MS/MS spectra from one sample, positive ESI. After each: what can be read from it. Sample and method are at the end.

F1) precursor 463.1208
mz = 463.1234, I = 999, label = C22H23O11+ (precursor)
mz = 313.0670, I = 645, label = C17H13O6+
mz = 343.0781, I = 444, label = C18H15O7+
mz = 445.1055, I = 211
mz = 265.1023, I = 161, label = C21H13+
mz = 353.1019, I = 158, label = C20H17O6+
mz = 397.0862, I = 149
mz = 312.0655, I = 121
mz = 327.0789, I = 121
mz = 385.0883, I = 118, label = C20H17O8+
Annotation: Tentative composition C22H23O11+. tR 2.2 min.

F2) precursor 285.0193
mz = 285.0174, I = 999, label = C10H10ClN4O2S+ (precursor)
mz = 156.0106, I = 944, label = C6H6NO2S+ (piece *S(=O)(=O)c1ccc(N)cc1)
mz = 108.0436, I = 104, label = C6H6NO+
mz = 157.0091, I = 69
mz = 92.0473, I = 55
mz = 130.0165, I = 50, label = C4H5ClN3+ (piece *Nc1ccc(Cl)nn1)
mz = 132.0147, I = 39
mz = 158.0093, I = 26
mz = 245.0491, I = 26
mz = 219.0379, I = 25
Annotation: Likely Sulfachloropyridazine, Nc1ccc(S(=O)(=O)Nc2ccc(Cl)nn2)cc1 (C10H9ClN4O2S, [M+H]+). Likely class: Benzene and substituted derivatives. tR 2.3 min.
Candidates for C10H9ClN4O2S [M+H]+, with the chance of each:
- Sulfachloropyridazine, Nc1ccc(S(=O)(=O)Nc2ccc(Cl)nn2)cc1: 87%
- Sulfaclozine, Nc1ccc(S(=O)(=O)Nc2cncc(Cl)n2)cc1: 4%
- other: 9%

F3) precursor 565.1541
mz = 433.1126, I = 999, label = C21H21O10+
mz = 313.0692, I = 879, label = C17H13O6+
mz = 565.1509, I = 705, label = C26H29O14+ (precursor)
mz = 283.0588, I = 611, label = C16H11O5+
mz = 337.0680, I = 354, label = C19H13O6+
mz = 415.1034, I = 343
mz = 397.0907, I = 214, label = C21H17O8+
mz = 434.1116, I = 189
mz = 367.0787, I = 183, label = C20H15O7+
mz = 379.0766, I = 175
Annotation: [M+H]+ of C26H28O14; a weak lead is O=c1cc(-c2ccc(O)cc2)oc2c(C3OC(CO)C(O)C(O)C3OC3OC(CO)C(O)C3O)c(O)cc(O)c12 or something close to it. Likely class: Flavonoids. tR 2.3 min.
Candidates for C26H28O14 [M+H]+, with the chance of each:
- Isovitexin 2''-O-arabinoside, O=c1cc(-c2ccc(O)cc2)oc2cc(O)c(C3OC(CO)C(O)C(O)C3OC3OCC(O)C(O)C3O)c(O)c12: 10%
- O=c1cc(-c2ccc(O)cc2)oc2c(C3OC(CO)C(O)C(O)C3OC3OCC(O)C(O)C3O)c(O)cc(O)c12: 6%
- O=c1cc(-c2ccc(O)cc2)oc2c(C3OC(CO)C(O)C(O)C3OC3OC(CO)C(O)C3O)c(O)cc(O)c12: 4%
- other: 80%

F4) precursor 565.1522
mz = 565.1526, I = 999, label = C26H29O14+ (precursor)
mz = 433.1122, I = 530, label = C21H21O10+
mz = 313.0684, I = 383, label = C17H13O6+
mz = 177.0535, I = 205, label = C10H9O3+
mz = 415.1024, I = 149, label = C21H19O9+
mz = 434.1154, I = 102
mz = 284.0649, I = 87
mz = 283.0584, I = 85, label = C16H11O5+
mz = 397.0940, I = 82
mz = 314.0726, I = 73
Annotation: [M+H]+ of C26H28O14; a weak lead is O=c1cc(-c2ccc(O)cc2)oc2c(C3OC(CO)C(O)C(O)C3OC3OC(CO)C(O)C3O)c(O)cc(O)c12 or something close to it. tR 2.3 min.
Candidates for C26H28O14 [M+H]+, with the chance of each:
- Isovitexin 2''-O-arabinoside, O=c1cc(-c2ccc(O)cc2)oc2cc(O)c(C3OC(CO)C(O)C(O)C3OC3OCC(O)C(O)C3O)c(O)c12: 10%
- O=c1cc(-c2ccc(O)cc2)oc2c(C3OC(CO)C(O)C(O)C3OC3OCC(O)C(O)C3O)c(O)cc(O)c12: 6%
- O=c1cc(-c2ccc(O)cc2)oc2c(C3OC(CO)C(O)C(O)C3OC3OC(CO)C(O)C3O)c(O)cc(O)c12: 4%
- other: 80%

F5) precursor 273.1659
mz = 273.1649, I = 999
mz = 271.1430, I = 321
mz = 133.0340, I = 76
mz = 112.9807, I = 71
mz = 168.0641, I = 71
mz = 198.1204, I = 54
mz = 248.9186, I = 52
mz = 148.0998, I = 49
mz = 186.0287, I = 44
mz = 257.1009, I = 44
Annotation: Tentative composition C12H26NaO5+. Another ion of the same compound would help confirm this. tR 2.3 min.

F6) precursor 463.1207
mz = 463.1226, I = 999, label = C22H23O11+ (precursor)
mz = 343.0794, I = 502, label = C18H15O7+
mz = 313.0680, I = 288, label = C17H13O6+
mz = 445.1076, I = 184, label = C22H21O10+
mz = 427.1000, I = 162, label = C22H19O9+
mz = 367.0734, I = 137
mz = 314.0752, I = 104
mz = 311.1455, I = 97
mz = 149.0959, I = 90, label = C10H13O+
mz = 312.0660, I = 84
Annotation: Tentative composition C22H23O11+. Likely class: Flavonoids. tR 2.3 min.

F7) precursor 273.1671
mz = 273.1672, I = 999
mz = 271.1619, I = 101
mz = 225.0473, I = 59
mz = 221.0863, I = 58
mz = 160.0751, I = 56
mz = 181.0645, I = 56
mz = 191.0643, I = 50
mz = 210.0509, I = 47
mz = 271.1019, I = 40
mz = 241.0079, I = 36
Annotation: Tentative composition C12H26NaO5+. Another ion of the same compound would help confirm this. tR 2.3 min.

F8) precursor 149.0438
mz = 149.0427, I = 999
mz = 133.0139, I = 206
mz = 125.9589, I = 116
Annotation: Tentative composition C4H6N4NaO+. A better scan would help confirm this. tR 2.4 min.

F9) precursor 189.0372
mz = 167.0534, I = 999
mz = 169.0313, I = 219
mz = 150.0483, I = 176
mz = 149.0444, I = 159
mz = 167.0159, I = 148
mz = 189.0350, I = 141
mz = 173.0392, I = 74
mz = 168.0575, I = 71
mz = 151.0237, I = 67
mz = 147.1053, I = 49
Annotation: Reads as siloxane background ion. tR 2.4 min.

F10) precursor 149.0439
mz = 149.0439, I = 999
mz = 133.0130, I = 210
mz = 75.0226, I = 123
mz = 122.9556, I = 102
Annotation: Tentative composition C6H13S2+. A better scan would help confirm this. tR 2.4 min.

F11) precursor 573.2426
mz = 573.2420, I = 999, label = C29H37N2O10+ (precursor)
mz = 160.0754, I = 115, label = C10H10NO+
mz = 175.0371, I = 114, label = C10H7O3+
mz = 207.0630, I = 112, label = C11H11O4+
mz = 167.0703, I = 50, label = C9H11O3+
mz = 366.1330, I = 50, label = C21H20NO5+
mz = 205.1334, I = 45, label = C12H17N2O+
mz = 324.1263, I = 39, label = C12H22NO9+
mz = 146.0639, I = 37
mz = 367.1339, I = 31
Annotation: C29H37N2O10+; most likely C29H36N2O10 as [M+H]+. No structure assigned. tR 2.4 min.

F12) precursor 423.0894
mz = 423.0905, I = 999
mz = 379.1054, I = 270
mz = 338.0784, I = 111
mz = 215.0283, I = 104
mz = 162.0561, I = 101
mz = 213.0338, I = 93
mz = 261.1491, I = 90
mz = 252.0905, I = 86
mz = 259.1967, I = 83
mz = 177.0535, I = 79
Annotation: Tentative composition C17H20NaO11+. A better scan would help confirm this. tR 2.4 min.

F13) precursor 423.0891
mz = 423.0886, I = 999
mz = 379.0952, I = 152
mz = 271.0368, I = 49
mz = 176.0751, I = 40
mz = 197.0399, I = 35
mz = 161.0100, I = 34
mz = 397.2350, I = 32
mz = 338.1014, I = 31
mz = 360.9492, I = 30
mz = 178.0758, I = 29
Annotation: Tentative composition C17H20NaO11+. A better scan would help confirm this. tR 2.4 min.

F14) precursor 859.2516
mz = 303.0857, I = 999, label = C16H15O6+
mz = 551.1358, I = 250, label = C25H27O14+
mz = 195.0251, I = 139
mz = 345.0917, I = 121, label = C25H13O2+
mz = 177.0558, I = 114
mz = 449.1395, I = 110
mz = 533.1255, I = 102, label = C25H25O13+
mz = 465.1366, I = 97, label = C22H25O11+
mz = 431.1312, I = 95, label = C22H23O9+
mz = 447.1253, I = 91
Annotation: Tentative composition C37H47O23+. A better scan would help confirm this. tR 2.5 min.

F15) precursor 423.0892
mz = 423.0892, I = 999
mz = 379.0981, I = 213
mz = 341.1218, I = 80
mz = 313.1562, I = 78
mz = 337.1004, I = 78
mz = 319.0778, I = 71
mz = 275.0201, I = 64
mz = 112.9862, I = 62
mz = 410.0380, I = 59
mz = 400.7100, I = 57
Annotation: Tentative composition C17H20NaO11+. A better scan would help confirm this. tR 2.5 min.

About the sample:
Species: Citrus sinensis
Instrument: maXis 4G
Extract: ethanol (100%)
Material: leaf
Project: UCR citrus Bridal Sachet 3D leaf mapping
